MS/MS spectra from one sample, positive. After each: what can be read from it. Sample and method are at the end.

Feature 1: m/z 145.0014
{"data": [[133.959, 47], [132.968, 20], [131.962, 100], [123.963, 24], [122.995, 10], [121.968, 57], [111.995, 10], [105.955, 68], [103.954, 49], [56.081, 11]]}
Reads as inorganic or metal-containing ion. Estimated probability 0.80. RT 9.4 min.

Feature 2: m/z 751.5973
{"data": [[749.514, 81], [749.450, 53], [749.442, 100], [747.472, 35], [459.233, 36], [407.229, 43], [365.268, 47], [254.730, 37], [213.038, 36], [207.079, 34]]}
Best ion formula, uncertain: C40H84N2O8P+. RT 6.1 min.

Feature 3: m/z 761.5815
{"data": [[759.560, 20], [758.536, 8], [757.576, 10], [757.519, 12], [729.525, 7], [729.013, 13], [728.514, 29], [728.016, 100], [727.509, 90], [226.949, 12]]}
Best ion formula, uncertain: C41H82N2O8P+. Much of the strong signal is not assigned to this ion. RT 9.0 min.

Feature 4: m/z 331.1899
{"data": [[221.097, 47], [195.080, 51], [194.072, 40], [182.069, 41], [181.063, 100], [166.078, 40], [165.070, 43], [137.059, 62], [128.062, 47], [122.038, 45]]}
Best ion formula, uncertain: C20H27O4+. Much of the strong signal is not assigned to this ion. RT 3.6 min.

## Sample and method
Source given for the study: LapTop
Acquired on: maXis
Study design: 47 runs from 96-well plate positions, measured on a maXis instrument.
Data set: LapTop v2
Repository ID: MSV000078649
